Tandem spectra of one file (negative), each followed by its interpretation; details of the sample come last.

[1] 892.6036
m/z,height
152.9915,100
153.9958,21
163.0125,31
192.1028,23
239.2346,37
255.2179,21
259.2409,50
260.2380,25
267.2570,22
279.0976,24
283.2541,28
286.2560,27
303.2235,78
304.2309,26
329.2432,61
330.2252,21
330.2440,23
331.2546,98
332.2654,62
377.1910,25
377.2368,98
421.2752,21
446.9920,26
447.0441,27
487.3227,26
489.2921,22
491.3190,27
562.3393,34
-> Tentative composition C50H87NO10P-. Confidence 0.60. It comes off at 11.2 min. Energy setting: 69.
Fragment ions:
- m/z 239.2346 C16H31O-
- m/z 259.2409 C19H31-
- m/z 279.0976 C11H20O6P-
- m/z 330.2252 C17H32NO5-
- m/z 377.1910 C14H34O9P-
- m/z 489.2921 C25H46O7P-
- m/z 562.3393 C32H51O6P-•

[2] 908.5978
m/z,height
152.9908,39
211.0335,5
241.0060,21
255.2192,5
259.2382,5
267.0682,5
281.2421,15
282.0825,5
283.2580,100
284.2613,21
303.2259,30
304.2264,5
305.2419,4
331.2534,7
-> Tentative composition C50H87NO11P-. It comes off at 11.2 min. Energy setting: 70.

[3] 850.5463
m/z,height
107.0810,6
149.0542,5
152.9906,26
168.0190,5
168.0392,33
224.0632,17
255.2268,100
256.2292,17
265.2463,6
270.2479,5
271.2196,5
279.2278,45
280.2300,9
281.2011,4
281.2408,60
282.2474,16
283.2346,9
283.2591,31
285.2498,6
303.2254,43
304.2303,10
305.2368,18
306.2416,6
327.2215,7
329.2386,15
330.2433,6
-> No confident formula. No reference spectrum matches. It comes off at 11.4 min. Energy setting: 66.

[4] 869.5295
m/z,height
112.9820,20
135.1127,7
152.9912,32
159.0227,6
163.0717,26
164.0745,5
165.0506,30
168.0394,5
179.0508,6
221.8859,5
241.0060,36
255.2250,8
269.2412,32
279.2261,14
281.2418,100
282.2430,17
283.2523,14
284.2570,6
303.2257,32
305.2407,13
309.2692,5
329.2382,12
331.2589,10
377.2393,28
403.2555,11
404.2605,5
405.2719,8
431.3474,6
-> No confident formula. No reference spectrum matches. It comes off at 11.4 min. Energy setting: 67.1.

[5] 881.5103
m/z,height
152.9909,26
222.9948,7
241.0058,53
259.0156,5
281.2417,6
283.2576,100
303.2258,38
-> Tentative composition C47H78O13P-. The call may need more than this one scan. It comes off at 11.5 min. Energy setting: 68.

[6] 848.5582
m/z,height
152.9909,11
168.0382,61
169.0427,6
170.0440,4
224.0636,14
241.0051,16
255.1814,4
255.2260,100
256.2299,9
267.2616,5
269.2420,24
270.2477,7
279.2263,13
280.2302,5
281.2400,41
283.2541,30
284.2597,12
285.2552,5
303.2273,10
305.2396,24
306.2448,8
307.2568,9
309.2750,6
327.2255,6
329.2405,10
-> Composition C44H83NO12P-; not identified further. Another ion of the same compound would help confirm this. It comes off at 11.6 min. Energy setting: 65.

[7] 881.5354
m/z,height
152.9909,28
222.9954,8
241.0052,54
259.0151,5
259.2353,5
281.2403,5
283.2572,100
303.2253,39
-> Tentative composition C44H82O15P-. It comes off at 11.6 min. Energy setting: 68.

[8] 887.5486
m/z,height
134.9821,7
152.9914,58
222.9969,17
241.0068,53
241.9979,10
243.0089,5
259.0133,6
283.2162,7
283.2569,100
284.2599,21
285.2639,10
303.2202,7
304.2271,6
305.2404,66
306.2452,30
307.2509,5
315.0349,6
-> Tentative composition C47H82O13P-. What was isolated is the M+2 isotope of that ion. It comes off at 11.7 min. Energy setting: 69.

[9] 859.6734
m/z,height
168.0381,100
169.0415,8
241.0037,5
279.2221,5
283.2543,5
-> Tentative composition C48H94N2O8P-. What was isolated is the M+2 isotope of that ion. It comes off at 13.1 min. Energy setting: 66.

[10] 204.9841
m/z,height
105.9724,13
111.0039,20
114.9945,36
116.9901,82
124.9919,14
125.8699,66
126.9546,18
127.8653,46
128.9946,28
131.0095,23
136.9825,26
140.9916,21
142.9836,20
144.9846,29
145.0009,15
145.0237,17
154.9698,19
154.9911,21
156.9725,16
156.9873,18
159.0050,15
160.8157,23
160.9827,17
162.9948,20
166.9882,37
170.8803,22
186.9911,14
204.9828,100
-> No confident formula. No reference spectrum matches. It comes off at 16.8 min. Energy setting: 14.

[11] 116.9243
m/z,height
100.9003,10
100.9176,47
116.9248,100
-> Reads as inorganic or metal-containing ion. Confidence 0.80. It comes off at 16.9 min. Energy setting: 7.

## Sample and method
Organism or sample type: Homo sapiens
Acquired on: Agilent 6550 QTOF
Sample: material: follicular fluid; method: RPLC negative mode; sample source: Follicular fluid; fertility status: Control
Study: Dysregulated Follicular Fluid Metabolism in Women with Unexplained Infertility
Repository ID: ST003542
